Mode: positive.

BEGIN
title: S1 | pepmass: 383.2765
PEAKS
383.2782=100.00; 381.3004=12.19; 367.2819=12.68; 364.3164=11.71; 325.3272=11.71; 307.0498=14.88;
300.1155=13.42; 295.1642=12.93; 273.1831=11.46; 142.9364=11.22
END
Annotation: Tentative composition C20H40NaO5+. Another ion of the same compound would help confirm this. Eluted at 7.3 min.

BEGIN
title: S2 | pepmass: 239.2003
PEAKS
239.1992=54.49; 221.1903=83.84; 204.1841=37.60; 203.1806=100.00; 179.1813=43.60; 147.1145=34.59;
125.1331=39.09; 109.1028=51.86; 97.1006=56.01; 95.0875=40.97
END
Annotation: Ion formula C15H27O2+; adduct and structure open. Much of the strong signal is not assigned to this ion. Eluted at 7.4 min.

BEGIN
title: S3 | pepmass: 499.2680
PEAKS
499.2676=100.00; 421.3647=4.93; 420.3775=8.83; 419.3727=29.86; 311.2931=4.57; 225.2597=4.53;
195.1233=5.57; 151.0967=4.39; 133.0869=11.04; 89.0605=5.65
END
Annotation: Fragments with one fitting formula: 89.0605 C4H9O2+. Possible markers: 89.0605 (polyethylene glycol unit). Eluted at 7.9 min.

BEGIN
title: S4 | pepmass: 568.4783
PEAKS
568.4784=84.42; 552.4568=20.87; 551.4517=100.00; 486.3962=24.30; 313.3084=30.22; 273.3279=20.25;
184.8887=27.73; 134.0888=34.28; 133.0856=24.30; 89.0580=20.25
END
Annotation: Ion formula C30H66NO8+; adduct and structure open. A better scan would help confirm this. Much of the strong signal is not assigned to this ion. Eluted at 8.3 min.

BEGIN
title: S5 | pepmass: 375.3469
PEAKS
375.3463=27.37 <C22H47O4+ precursor>; 152.1018=9.81; 151.0963=100.00 <C6H15O4+>; 141.1627=13.28 <C10H21+>; 133.0869=28.17; 113.1321=12.93 <C8H17+>;
107.0681=10.97; 89.0600=82.67; 80.0909=8.54; 75.0265=7.28
END
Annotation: [M+H]+ of C22H46O4; a weak lead is 2-[2-(2-hexadecoxyethoxy)ethoxy]ethanol, CCCCCCCCCCCCCCCCOCCOCCOCCO or something close to it. Eluted at 8.4 min.
Candidates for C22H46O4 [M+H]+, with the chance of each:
- 2-[2-(2-hexadecoxyethoxy)ethoxy]ethanol, CCCCCCCCCCCCCCCCOCCOCCOCCO: 0.63
- something else: 0.37

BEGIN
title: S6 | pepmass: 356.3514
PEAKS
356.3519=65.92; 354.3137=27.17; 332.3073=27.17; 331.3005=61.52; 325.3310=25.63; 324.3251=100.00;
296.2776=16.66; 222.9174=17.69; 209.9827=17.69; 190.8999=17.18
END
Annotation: Neutral losses: CH4O to 324.3251. Eluted at 8.4 min.

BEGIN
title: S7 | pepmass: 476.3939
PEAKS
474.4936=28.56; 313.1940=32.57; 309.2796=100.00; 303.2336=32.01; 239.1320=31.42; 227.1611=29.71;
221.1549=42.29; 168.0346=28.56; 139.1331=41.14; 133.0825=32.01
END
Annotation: Tentative composition C26H54NO6+. Much of the strong signal is not assigned to this ion. Eluted at 8.4 min.

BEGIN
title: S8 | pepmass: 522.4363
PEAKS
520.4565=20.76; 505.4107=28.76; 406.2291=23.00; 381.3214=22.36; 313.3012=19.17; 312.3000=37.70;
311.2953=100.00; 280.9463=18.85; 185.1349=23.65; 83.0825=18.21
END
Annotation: Neutral losses: NH3 to 505.4107. Eluted at 8.6 min.

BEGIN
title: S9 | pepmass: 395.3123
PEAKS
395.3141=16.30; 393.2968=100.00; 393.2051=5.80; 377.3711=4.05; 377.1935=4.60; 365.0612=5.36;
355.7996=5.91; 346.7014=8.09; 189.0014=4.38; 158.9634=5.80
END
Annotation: Tentative composition C22H44NaO4+. Another ion of the same compound would help confirm this. Eluted at 8.6 min.

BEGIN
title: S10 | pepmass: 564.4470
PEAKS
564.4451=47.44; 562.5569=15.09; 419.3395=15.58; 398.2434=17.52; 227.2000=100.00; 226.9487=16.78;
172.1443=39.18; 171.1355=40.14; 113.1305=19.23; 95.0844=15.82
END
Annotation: Tentative composition C30H62NO8+. Eluted at 8.7 min.

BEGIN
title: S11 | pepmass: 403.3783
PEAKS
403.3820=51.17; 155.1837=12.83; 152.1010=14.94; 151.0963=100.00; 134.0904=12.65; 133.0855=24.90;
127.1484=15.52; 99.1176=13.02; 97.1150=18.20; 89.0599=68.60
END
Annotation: Fragments with one fitting formula: 127.1484 C9H19+, 99.1176 C7H15+, 89.0599 C4H9O2+. Possible markers: 89.0599 (polyethylene glycol unit). Eluted at 9.0 min.

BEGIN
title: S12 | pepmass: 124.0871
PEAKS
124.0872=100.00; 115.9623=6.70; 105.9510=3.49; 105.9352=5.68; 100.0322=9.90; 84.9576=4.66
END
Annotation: Ion formula C6H10N3+; adduct and structure open. A better scan would help confirm this. Eluted at 9.9 min.

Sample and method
Study organism: Homo sapiens
Instrument: maXis
Material: personal beauty product
Method: UPLC-Q-TOF maXis positive mode
Data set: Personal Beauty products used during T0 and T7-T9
